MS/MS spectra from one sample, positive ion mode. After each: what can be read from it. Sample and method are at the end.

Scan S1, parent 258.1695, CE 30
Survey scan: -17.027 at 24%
S, 30-100%: 81.0708 [C6H9+] 111.0811 [C7H11O+] 113.0601 [C6H9O2+] 177.1264 179.1426 194.1538 [C12H20NO+ loss of CH2O2 + H2O] 195.1379 [C12H19O2+ loss of CH5NO2] 223.1329 [C13H19O3+ loss of H2O + NH3] | M, 10-30%: 58.0659 73.0408 93.0708 [C7H9+] 95.0863 [C7H11+] 99.0808 [C6H11O+] 105.0338 [C7H5O+] 135.1176 [C10H15+] 149.1337 [C11H17+] 159.1179 [C12H15+ loss of CH9NO4] 161.1316 196.1681 205.1229 [C13H17O2+ loss of 2 H2O + NH3] 241.1435 [C13H21O4+ loss of NH3] | W, 0-10%: 97.0654 [C6H9O+] 109.1025 [C8H13+] 121.1024 [C9H13+] 133.1011 [C10H13+] 181.0867 [C10H13O3+ loss of C3H11NO] 183.1027 [C10H15O3+ loss of C3H9NO] 229.9262
Call: Ion formula C13H24NO4+; adduct and structure open. (p = 0.93). RT = 9.0 min

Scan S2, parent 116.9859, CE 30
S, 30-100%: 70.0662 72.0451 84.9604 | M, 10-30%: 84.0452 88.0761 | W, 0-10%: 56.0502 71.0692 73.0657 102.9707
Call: Neutral losses: CH4O to 84.9604. RT = 9.0 min

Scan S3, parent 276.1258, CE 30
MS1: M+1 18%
S, 30-100%: 132.0114 [C4H6NO2S+] 154.1232 [C9H16NO+] 212.1093 230.1214 [C11H20NO2S+ loss of CH2O2] 258.1138 276.1259 [precursor] | M, 10-30%: 76.0225 [C2H6NS+] 97.0112 [C5H5S+] 105.0338 [C7H5O+] 109.1014 [C8H13+] 153.0904 171.1030 [C9H15O3+] 172.1319 195.0834 199.0956 213.0940 259.0984 | W, 0-10%: 57.0709 [C4H9+] 86.0069 [C3H4NS+] 86.9904 [C3H3OS+] 93.0699 [C7H9+] 111.0810 [C7H11O+] 127.0745 131.0697 137.0964 [C9H13O+] 173.1179 [C9H17O3+] 177.0730 [C11H13S+ loss of CH9NO4] 181.0844
Call: Tentatively 2-(7-carboxyheptyl)-1,3-thiazolidine-4-carboxylic acid, O=C(O)CCCCCCCC1NC(C(=O)O)CS1 (C12H21NO4S, [M+H]+). Likely class: Carboxylic acids and derivatives. (p = 0.51). RT = 9.0 min.
Structure candidates for C12H21NO4S [M+H]+, most likely first: 2-(7-carboxyheptyl)-1,3-thiazolidine-4-carboxylic acid, O=C(O)CCCCCCCC1NC(C(=O)O)CS1: 51%; not listed: 49%

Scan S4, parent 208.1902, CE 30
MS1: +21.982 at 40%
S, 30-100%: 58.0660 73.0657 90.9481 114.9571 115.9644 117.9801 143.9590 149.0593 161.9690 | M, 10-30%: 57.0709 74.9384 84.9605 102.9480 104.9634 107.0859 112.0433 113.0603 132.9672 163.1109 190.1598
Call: Ion formula probably C10H26NO3+. This ion alone may not settle the call. Some main peaks are unassigned, so the spectrum may be mixed. RT = 9.0 min

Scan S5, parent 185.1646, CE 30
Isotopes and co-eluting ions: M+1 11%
S, 30-100%: 73.0402 [C2H5N2O+] 185.1644 [precursor] | W, 0-10%: 61.0406 69.0708 [C5H9+] 83.0861 [C6H11+] 89.9408 114.9571 115.9644 117.9799 119.9504
Call: Ion formula probably C10H21N2O+. (p = 0.59). RT = 9.0 min

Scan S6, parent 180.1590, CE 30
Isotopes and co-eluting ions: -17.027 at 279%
S, 30-100%: 73.0657 [C4H9O+] 117.0916 [C6H13O2+ loss of C2H9NO] | M, 10-30%: 84.9604 163.1323 | W, 0-10%: 89.0603 [C4H9O2+ loss of C4H13NO] 121.0072 139.0177
Call: Tentatively Diethylene glycol diethyl ether, CCOCCOCCOCC (C8H18O3, [M+NH4]+). Likely class: Organooxygen compounds. This ion alone may not settle the call. (p = 0.66). RT = 9.0 min

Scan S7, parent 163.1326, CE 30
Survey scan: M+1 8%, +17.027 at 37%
S, 30-100%: 73.0657 [C4H9O+ (piece *CCOCC)] | M, 10-30%: 89.0604 [C4H9O2+ (piece *OCCOCC)] 105.9348 117.0916 [C6H13O2+ loss of C2H6O] | W, 0-10%: 149.9607
Call: [M+H]+ of C8H18O3, probably Diethylene glycol diethyl ether, CCOCCOCCOCC. Likely class: Organooxygen compounds. (p = 0.75). RT = 9.0 min.
Structure candidates for C8H18O3 [M+H]+, most likely first: Diethylene glycol diethyl ether, CCOCCOCCOCC: 75%; 3,3-diethoxybutan-2-ol, CCOC(C)(OCC)C(C)O: 3%; not listed: 22%

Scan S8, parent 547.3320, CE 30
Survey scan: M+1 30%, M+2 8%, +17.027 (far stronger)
S, 30-100%: 89.0605 [C4H9O2+ (piece *CCOCCO)] 133.0864 [C6H13O3+ (piece *CCOCCOCCO)] | W, 0-10%: 87.0451 [C4H7O2+] 177.1110
Call: [M+H]+ of C24H50O13, probably dodecaethylene glycol, OCCOCCOCCOCCOCCOCCOCCOCCOCCOCCOCCOCCO. Likely class: Organooxygen compounds. (p = 0.83). RT = 9.0 min.
Structure candidates for C24H50O13 [M+H]+, most likely first: dodecaethylene glycol, OCCOCCOCCOCCOCCOCCOCCOCCOCCOCCOCCOCCO: 83%; not listed: 17%

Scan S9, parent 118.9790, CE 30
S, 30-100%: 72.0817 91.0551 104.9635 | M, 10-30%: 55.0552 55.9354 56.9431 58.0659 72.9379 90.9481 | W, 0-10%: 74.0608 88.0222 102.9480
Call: Reads as inorganic or metal-containing ion. This scan alone may not settle the call. (p = 0.78). RT = 9.0 min

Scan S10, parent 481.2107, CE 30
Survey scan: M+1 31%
S, 30-100%: 84.0813 [C5H10N+] 130.0861 [C6H12NO2+] 147.1127 [C6H15N2O2+] 322.1774 [C16H24N3O4+] | M, 10-30%: 141.1023 [C7H13N2O+] 160.0428 [C6H10NO2S+] 176.0713 [C10H10NO2+] 204.1347 [C8H18N3O3+] 217.0638 | W, 0-10%: 129.1024 [C6H13N2O+] 220.0423 304.1677 323.1780 335.1087
Call: Tentatively penicilloyl polylysine, CC1(C)SC(C(NC(=O)Cc2ccccc2)C(=O)NCCCCC(N)C(=O)O)NC1C(=O)O or a related isomer (C22H32N4O6S, [M+H]+). Likely class: Carboxylic acids and derivatives. (p = 0.52). RT = 9.0 min.
Structure candidates for C22H32N4O6S [M+H]+, most likely first: penicilloyl polylysine, CC1(C)SC(C(NC(=O)Cc2ccccc2)C(=O)NCCCCC(N)C(=O)O)NC1C(=O)O: 35%; not listed: 65%

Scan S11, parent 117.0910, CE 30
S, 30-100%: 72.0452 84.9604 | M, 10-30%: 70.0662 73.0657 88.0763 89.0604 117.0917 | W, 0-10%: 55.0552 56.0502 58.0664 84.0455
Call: Neutral losses: C2H4 to 89.0604. Small ions: 89.0604 C4H9O2+, 88.0763 C4H10NO+, 72.0452 C3H6NO+. RT = 9.0 min

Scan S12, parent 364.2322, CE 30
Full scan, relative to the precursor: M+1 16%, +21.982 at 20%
S, 30-100%: 71.9589 97.0654 [C6H9O+] 101.0603 [C5H9O2+] 115.0753 [C6H11O2+] 123.0804 [C8H11O+] 152.0572 | M, 10-30%: 84.0104 87.0328 95.0863 [C7H11+] 111.0810 [C7H11O+] 218.8061 308.8036
Call: Ion formula probably C17H34NO7+. This ion alone may not settle the call. (p = 0.76). RT = 9.0 min

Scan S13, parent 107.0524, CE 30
S, 30-100%: 75.0271 [C3H7S+ loss of CH4O] 91.0552 93.0376 [C3H9OS+ loss of CH2] 107.0529 [precursor] | M, 10-30%: 59.0321 79.0550
Call: Ion C4H11OS+, likely [M+H]+ of C4H10OS; structure open. This scan alone may not settle the call. (p = 0.83). RT = 9.0 min

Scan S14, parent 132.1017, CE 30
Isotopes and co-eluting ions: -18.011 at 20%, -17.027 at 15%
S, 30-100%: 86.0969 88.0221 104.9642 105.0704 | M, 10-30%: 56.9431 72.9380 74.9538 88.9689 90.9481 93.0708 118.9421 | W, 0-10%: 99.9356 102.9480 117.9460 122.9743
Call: Ion formula C6H14NO2+; adduct and structure open. Some main peaks are unassigned, so the spectrum may be mixed. RT = 9.0 min

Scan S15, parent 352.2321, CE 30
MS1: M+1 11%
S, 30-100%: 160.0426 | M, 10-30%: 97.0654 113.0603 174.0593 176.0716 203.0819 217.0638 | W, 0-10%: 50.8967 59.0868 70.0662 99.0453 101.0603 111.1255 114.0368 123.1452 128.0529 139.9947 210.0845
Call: Ion formula probably C16H34NO7+. This scan alone may not settle the call. Some main peaks are unassigned, so the spectrum may be mixed. RT = 9.0 min

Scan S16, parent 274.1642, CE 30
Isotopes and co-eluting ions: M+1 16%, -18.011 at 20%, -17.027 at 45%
S, 30-100%: 57.0709 [C4H9+] 95.0863 [C7H11+] 101.0603 [C5H9O2+] 102.9460 111.0810 [C7H11O+] 113.0603 [C6H9O2+] 123.0804 [C8H11O+] 133.1026 [C10H13+] 168.0533 179.1062 193.1239 [C12H17O2+ loss of CH7NO3] 207.1015 [C12H15O3+ loss of CH9NO2] 211.1339 [C12H19O3+ loss of CH5NO2] 221.1173 [C13H17O3+ loss of 2 H2O + NH3] 225.1125 [C12H17O4+ loss of CH7NO] 239.0056 239.1283 [C13H19O4+ loss of H2O + NH3] 247.9471 268.0061
Call: Ion C13H24NO5+, likely [M+NH4]+ of C13H20O5; structure open. This scan alone may not settle the call. (p = 0.92). RT = 9.0 min.
Structure candidates for C13H20O5 [M+NH4]+, most likely first: CC1CC(C)(C2OC(=O)C(C)C(O)C2C)OC1=O: 26%; 7-(4-hydroxy-2-methoxy-5-oxocyclopenten-1-yl)heptanoic acid, COC1=C(CCCCCCC(=O)O)C(=O)C(O)C1: 10%; not listed: 64%

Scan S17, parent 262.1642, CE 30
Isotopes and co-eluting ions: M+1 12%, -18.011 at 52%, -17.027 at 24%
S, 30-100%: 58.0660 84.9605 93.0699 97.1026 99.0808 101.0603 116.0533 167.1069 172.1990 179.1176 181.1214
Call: Ion formula probably C12H24NO5+. This scan alone may not settle the call. RT = 9.0 min

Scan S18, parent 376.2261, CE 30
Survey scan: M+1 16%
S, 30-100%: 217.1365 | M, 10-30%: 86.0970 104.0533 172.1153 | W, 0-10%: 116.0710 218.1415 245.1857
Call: Ion C17H34N3O4S+, likely [M+H]+ of C17H33N3O4S; structure open. RT = 9.0 min

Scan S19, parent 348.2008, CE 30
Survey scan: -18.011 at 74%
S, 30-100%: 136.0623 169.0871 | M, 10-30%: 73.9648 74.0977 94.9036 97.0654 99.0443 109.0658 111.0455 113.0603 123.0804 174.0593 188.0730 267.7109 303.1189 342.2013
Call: Ion formula probably C16H30NO7+. This spectrum alone may not be enough to confirm it. Some main peaks are unassigned, so the spectrum may be mixed. RT = 9.0 min

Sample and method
Species: Homo sapiens
Mass spectrometer: Agilent 6545 QTOF
Genotype: KDM2B knockdown (shKDM2B)
Extract: 80% methanol
Strain: MDA-MB-231
Material: breast cancer cells
Sample: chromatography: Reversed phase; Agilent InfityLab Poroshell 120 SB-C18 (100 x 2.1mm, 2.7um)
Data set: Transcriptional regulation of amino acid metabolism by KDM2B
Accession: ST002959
